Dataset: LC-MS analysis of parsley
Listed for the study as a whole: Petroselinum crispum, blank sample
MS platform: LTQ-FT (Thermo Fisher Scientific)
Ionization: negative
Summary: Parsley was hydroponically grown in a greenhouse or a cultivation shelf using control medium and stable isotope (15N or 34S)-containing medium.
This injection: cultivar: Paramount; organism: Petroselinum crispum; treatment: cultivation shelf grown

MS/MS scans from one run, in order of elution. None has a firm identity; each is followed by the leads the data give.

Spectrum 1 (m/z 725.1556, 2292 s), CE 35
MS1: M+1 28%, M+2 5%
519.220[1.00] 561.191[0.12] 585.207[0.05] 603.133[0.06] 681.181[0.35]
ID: Ion formula probably C31H33O20-. A better scan would help confirm this. Much of the strong signal is not assigned to this ion.

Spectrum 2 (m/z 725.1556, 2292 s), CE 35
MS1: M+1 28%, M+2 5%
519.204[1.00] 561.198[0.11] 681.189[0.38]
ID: Ion formula probably C31H33O20-. A better scan would help confirm this.

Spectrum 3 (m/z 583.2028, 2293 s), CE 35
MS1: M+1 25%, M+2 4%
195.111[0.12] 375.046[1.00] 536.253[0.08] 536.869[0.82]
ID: Ion formula probably C27H35O14-. A better scan would help confirm this. Much of the strong signal is not assigned to this ion.

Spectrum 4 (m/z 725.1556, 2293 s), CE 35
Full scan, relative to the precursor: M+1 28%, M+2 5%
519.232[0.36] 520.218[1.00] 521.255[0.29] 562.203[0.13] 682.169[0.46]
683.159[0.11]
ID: Ion formula probably C31H33O20-. A better scan would help confirm this. Much of the strong signal is not assigned to this ion.

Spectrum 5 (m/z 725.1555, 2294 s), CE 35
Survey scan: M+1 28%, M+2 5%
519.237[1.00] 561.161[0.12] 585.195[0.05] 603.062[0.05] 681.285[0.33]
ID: Ion formula probably C31H33O20-. A better scan would help confirm this. Much of the strong signal is not assigned to this ion.

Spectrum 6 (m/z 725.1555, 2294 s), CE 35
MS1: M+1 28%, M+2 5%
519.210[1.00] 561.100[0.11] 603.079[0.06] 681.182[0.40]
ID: Ion formula probably C31H33O20-. A better scan would help confirm this. Much of the strong signal is not assigned to this ion.

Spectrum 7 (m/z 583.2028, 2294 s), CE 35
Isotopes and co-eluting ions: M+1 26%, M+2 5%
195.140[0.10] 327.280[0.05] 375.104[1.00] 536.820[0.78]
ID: Ion formula probably C27H35O14-. A better scan would help confirm this. Much of the strong signal is not assigned to this ion.

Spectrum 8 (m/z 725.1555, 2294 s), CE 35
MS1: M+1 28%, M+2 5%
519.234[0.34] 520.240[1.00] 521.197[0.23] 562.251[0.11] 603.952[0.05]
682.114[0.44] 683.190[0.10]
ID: Ion formula probably C31H33O20-. A better scan would help confirm this. Much of the strong signal is not assigned to this ion.
